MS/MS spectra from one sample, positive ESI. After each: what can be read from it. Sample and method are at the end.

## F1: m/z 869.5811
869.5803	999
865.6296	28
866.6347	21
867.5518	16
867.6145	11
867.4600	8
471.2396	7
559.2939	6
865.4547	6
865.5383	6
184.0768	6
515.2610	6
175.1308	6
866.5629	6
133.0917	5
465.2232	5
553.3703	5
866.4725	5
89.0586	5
Ion formula probably C42H86NaO16+. Another ion of the same compound would help confirm this. Elutes at 6.3 min.

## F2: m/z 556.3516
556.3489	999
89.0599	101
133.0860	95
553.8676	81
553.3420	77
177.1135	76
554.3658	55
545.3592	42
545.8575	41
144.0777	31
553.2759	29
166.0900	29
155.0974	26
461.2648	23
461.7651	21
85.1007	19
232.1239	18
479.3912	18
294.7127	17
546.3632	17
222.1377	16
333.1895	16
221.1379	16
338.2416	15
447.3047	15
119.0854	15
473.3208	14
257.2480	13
Fragments with one fitting formula: 133.0860 C6H13O3+, 119.0854 C9H11+, 89.0599 C4H9O2+, 85.1007 C6H13+. Possible markers: 133.0860 (polyethylene glycol unit), 89.0599 (polyethylene glycol unit). No confident formula. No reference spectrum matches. Elutes at 6.3 min.

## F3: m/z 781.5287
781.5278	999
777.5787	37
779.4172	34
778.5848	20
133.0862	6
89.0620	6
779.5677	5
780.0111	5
Ion formula probably C38H78NaO14+. Another ion of the same compound would help confirm this. Elutes at 6.3 min.

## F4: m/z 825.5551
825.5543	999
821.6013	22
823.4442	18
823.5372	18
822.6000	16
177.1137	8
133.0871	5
Ion formula probably C40H82NaO15+. Another ion of the same compound would help confirm this. Elutes at 6.3 min.

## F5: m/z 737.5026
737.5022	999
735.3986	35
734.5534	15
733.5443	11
Ion formula probably C36H74NaO13+. This scan alone may not settle the call. Elutes at 6.3 min.

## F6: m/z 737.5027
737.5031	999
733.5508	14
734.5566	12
Ion formula probably C36H74NaO13+. This scan alone may not settle the call. Elutes at 6.4 min.

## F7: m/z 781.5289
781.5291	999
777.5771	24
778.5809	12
Ion formula probably C38H78NaO14+. Another ion of the same compound would help confirm this. Elutes at 6.4 min.

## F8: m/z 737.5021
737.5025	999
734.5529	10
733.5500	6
Ion formula probably C36H74NaO13+. This scan alone may not settle the call. Elutes at 6.4 min.

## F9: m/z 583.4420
583.4426	999	C30H63O10+ (precursor)
133.0856	809	C6H13O3+
89.0596	643	C4H9O2+
177.1123	430	C8H17O4+
257.2472	261	C16H33O2+
415.2525	222	C18H39O10+ (C12H24 lost)
301.2740	207	C18H37O3+
221.1376	154	C10H21O5+
213.2193	137
117.0899	102	C6H13O2+
169.1945	89	C12H25+
265.1635	86	C12H25O6+
85.1007	85	C6H13+
134.0879	67
309.1902	63	C14H29O7+
258.2501	54
371.2248	54
539.4161	51	C28H59O9+ (C2H4O lost)
161.1187	44
99.1160	43	C7H15+
87.0449	41	C4H7O2+
178.1173	41
311.1979	40
113.1324	36	C8H17+
239.1519	36
90.0651	35
283.1754	34	C12H27O7+
416.2658	33
Tentatively Polidocanol, CCCCCCCCCCCCOCCOCCOCCOCCOCCOCCOCCOCCOCCO or a related isomer (C30H62O10, [M+H]+). Likely class: Organooxygen compounds. Elutes at 6.4 min.
Candidates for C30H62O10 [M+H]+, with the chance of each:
  Polidocanol, CCCCCCCCCCCCOCCOCCOCCOCCOCCOCCOCCOCCOCCO, p=0.58
  other, p=0.42

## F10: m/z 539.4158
539.4147	999	C28H59O9+ (precursor)
133.0856	997	C6H13O3+
89.0596	960	C4H9O2+
177.1116	627	C8H17O4+
257.2472	361	C16H33O2+
371.2274	344	C16H35O9+ (C12H24 lost)
301.2728	182	C18H37O3+
221.1371	151	C10H21O5+
213.2200	137	C14H29O+
85.1011	130	C6H13+
169.1946	101	C12H25+
117.0912	87	C6H13O2+
258.2504	84
99.1168	82	C7H15+
372.2326	82
265.1644	82	C12H25O6+
178.1149	76
327.2014	69	C14H31O8+
90.0628	64
113.1313	61
283.1752	60	C12H27O7+
134.0882	57
451.3597	56
457.3477	51
495.3860	45
289.1886	40
309.1903	37
87.0440	37
Tentatively Octaethylene glycol monododecyl ether, CCCCCCCCCCCCOCCOCCOCCOCCOCCOCCOCCOCCO or a related isomer (C28H58O9, [M+H]+). Likely class: Organooxygen compounds. Elutes at 6.4 min.
Candidates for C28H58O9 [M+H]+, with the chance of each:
  Octaethylene glycol monododecyl ether, CCCCCCCCCCCCOCCOCCOCCOCCOCCOCCOCCOCCO, p=0.51
  other, p=0.49

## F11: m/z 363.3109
363.3109	999	C20H43O5+ (precursor)
89.0598	900
195.1227	846	C8H19O5+ (C12H24 lost)
133.0851	580
177.1117	213
85.1013	188	C6H13+
107.0706	119	C4H11O3+
169.1947	111	C12H25+ (C8H18O5 lost)
151.0959	85	C6H15O4+
113.1328	76	C8H17+
196.1252	57
257.2498	54
319.2886	48
99.1178	43
97.1009	39	C7H13+
127.1476	37	C9H19+
213.2216	37	C14H29O+ (C6H14O4 lost)
258.2541	26
90.0617	26
301.2710	24
111.1154	22
195.0794	20
Tentatively 3,6,9,12-Tetraoxatetracosan-1-ol, CCCCCCCCCCCCOCCOCCOCCOCCO or a related isomer (C20H42O5, [M+H]+). Likely class: Organooxygen compounds. Elutes at 6.5 min.
Candidates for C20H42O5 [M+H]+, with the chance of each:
  3,6,9,12-Tetraoxatetracosan-1-ol, CCCCCCCCCCCCOCCOCCOCCOCCO, p=0.41
  other, p=0.59

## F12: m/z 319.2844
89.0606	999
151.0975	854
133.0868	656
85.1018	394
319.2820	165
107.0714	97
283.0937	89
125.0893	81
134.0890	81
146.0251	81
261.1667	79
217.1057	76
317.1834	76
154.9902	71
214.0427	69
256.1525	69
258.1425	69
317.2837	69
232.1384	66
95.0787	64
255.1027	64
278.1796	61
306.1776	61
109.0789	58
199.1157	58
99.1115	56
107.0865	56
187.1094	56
Ion formula C18H39O4+; adduct and structure open. This scan alone may not settle the call. Elutes at 6.5 min.

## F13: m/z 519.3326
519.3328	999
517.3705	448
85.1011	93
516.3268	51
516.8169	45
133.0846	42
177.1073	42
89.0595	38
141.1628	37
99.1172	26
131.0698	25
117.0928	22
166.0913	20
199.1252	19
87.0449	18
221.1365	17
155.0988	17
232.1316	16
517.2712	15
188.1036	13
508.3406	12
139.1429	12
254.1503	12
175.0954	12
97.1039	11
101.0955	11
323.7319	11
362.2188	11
Fragments with one fitting formula: 99.1172 C7H15+, 89.0595 C4H9O2+, 85.1011 C6H13+. No confident formula. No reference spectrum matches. Elutes at 6.5 min.

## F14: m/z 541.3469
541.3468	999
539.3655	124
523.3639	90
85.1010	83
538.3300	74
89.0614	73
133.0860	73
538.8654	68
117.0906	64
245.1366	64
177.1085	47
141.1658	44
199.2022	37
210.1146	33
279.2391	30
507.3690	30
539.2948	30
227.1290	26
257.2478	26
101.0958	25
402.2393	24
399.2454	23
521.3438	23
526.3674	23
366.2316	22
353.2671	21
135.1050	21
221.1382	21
Fragments with one fitting formula: 133.0860 C6H13O3+, 101.0958 C6H13O+, 85.1010 C6H13+. Possible markers: 133.0860 (polyethylene glycol unit). No confident formula. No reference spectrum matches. Elutes at 6.5 min.

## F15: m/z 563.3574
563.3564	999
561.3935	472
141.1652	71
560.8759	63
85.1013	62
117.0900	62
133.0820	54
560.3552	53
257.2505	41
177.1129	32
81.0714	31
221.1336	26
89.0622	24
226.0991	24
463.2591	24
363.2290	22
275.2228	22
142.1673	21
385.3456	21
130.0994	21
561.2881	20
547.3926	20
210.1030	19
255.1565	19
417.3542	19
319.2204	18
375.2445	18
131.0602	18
Ion formula probably C30H52NaO8+. Another ion of the same compound would help confirm this. Elutes at 6.5 min.

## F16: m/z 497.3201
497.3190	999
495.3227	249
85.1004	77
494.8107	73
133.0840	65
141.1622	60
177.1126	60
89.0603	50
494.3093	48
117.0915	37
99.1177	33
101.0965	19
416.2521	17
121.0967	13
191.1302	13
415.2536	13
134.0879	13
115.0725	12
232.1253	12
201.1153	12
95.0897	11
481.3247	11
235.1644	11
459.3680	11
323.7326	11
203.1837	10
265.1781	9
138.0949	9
Fragments with one fitting formula: 121.0967 C4H13N2O2+, 117.0915 C6H13O2+, 101.0965 C6H13O+, 89.0603 C4H9O2+, 85.1004 C6H13+. Possible markers: 89.0603 (polyethylene glycol unit). No confident formula. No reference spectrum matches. Elutes at 6.5 min.

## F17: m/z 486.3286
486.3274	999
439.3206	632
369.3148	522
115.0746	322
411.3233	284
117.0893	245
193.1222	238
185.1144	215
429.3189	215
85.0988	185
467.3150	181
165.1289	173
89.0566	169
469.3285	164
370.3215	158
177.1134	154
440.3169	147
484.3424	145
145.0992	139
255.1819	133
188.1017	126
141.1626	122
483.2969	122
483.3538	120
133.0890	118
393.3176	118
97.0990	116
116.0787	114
Ion formula probably C30H45O5+. The selected precursor is its M+1 isotope peak. Elutes at 6.5 min.

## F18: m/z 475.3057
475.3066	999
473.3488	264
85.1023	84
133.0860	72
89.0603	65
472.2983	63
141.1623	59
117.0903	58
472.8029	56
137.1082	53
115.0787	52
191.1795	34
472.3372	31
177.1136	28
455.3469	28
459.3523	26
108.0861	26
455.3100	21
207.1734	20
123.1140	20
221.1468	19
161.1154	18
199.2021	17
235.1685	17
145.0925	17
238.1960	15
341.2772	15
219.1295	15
Fragments with one fitting formula: 133.0860 C6H13O3+, 89.0603 C4H9O2+. Possible markers: 133.0860 (polyethylene glycol unit), 89.0603 (polyethylene glycol unit). No confident formula. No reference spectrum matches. Elutes at 6.5 min.

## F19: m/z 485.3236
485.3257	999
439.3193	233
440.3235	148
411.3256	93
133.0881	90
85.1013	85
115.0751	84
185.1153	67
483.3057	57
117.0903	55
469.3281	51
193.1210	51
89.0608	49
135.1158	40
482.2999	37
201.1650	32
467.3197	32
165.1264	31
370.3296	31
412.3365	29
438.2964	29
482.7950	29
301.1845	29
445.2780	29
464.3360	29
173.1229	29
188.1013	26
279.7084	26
Ion formula C30H45O5+; adduct and structure open. This scan alone may not settle the call. Elutes at 6.5 min.
